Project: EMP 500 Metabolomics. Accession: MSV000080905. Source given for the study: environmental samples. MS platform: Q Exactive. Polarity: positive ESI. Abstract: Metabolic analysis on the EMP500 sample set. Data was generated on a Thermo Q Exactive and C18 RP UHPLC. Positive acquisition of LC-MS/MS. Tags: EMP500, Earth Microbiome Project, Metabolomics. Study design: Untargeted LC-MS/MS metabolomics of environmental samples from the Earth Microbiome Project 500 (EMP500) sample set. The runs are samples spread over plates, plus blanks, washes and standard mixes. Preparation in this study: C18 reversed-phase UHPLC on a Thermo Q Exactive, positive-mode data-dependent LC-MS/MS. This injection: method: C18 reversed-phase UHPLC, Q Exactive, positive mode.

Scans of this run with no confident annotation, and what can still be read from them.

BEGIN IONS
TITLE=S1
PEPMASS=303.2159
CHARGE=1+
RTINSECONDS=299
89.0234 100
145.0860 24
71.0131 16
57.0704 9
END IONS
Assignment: Tentatively dibutyl 2-butoxybutanedioate, CCCCOC(=O)CC(OCCCC)C(=O)OCCCC (C16H30O5, [M+H]+). Confidence 0.60.
Candidates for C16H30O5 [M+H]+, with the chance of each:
  dibutyl 2-butoxybutanedioate, CCCCOC(=O)CC(OCCCC)C(=O)OCCCC (0.60)
  bis(2-methylpropyl) 2-(2-methylpropoxy)butanedioate, CC(C)COC(=O)CC(OCC(C)C)C(=O)OCC(C)C (0.09)
  not listed (0.31)

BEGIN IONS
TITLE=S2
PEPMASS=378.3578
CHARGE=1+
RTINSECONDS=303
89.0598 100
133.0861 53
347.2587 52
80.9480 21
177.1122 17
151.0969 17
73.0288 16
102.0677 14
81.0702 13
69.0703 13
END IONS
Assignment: Tentatively 2-[2-(2-pentadecoxyethoxy)ethoxy]ethanol, CCCCCCCCCCCCCCCOCCOCCOCCO or a related isomer (C21H44O4, [M+NH4]+). Class: Organooxygen compounds. Confidence 0.51.
Candidates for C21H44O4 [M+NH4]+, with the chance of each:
  2-[2-(2-pentadecoxyethoxy)ethoxy]ethanol, CCCCCCCCCCCCCCCOCCOCCOCCO (0.39)
  not listed (0.61)

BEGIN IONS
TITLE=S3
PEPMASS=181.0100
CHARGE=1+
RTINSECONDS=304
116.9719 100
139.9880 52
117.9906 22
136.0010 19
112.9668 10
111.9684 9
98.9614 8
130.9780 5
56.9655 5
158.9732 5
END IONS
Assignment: Reads as inorganic or metal-containing ion. Confidence 0.80.

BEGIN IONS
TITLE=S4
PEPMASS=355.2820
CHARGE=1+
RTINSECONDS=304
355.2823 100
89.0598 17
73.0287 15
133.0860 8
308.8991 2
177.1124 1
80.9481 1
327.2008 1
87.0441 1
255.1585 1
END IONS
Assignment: Ion C19H40NaO4+, likely [M+Na]+ of C19H40O4; structure open. Class: Organooxygen compounds. Another ion of the same compound would help confirm this. Confidence 0.81.

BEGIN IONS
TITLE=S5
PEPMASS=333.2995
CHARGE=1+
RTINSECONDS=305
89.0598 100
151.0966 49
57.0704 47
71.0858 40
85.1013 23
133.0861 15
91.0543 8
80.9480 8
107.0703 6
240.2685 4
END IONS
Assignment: Tentatively 2-[2-(2-tridecoxyethoxy)ethoxy]ethanol, CCCCCCCCCCCCCOCCOCCOCCO or a related isomer (C19H40O4, [M+H]+). Class: Organooxygen compounds. Confidence 0.64.
Candidates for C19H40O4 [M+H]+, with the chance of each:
  2-[2-(2-tridecoxyethoxy)ethoxy]ethanol, CCCCCCCCCCCCCOCCOCCOCCO (0.64)
  2-[2-[2-(11-methyldodecoxy)ethoxy]ethoxy]ethanol, CC(C)CCCCCCCCCCOCCOCCOCCO (0.04)
  not listed (0.32)

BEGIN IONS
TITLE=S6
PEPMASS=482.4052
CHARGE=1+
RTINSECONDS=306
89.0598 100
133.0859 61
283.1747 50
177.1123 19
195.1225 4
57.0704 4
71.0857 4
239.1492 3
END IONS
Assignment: Ion C25H56NO7+, likely [M+NH4]+ of C25H52O7; structure open. Class: Organooxygen compounds. Confidence 0.88.
Candidates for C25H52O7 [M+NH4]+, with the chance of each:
  CCCCCCCCCCCCCOCCOCCOCCOCCOCCOCCO (0.27)
  CCCCCCCCCCCC(C)OCCOCCOCCOCCOCCOCCO (in silico) (0.08)
  not listed (0.65)

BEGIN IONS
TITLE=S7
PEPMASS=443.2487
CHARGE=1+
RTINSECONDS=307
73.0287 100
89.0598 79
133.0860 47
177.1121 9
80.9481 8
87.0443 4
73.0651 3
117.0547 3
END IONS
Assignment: Ion C19H39O11+, likely [M+H]+ of C19H38O11; structure open. Confidence 0.76.
Candidates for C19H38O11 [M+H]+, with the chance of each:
  O=COCCOCCOCCOCCOCCOCCOCCOCCOCCO (in silico) (0.17)
  O=C(O)CCOCCOCCOCCOCCOCCOCCOCCOCCO (0.05)
  not listed (0.78)

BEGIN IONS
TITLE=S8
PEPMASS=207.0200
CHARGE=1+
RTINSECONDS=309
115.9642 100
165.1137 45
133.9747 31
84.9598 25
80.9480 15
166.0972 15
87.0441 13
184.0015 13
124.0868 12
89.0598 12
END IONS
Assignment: No annotation.
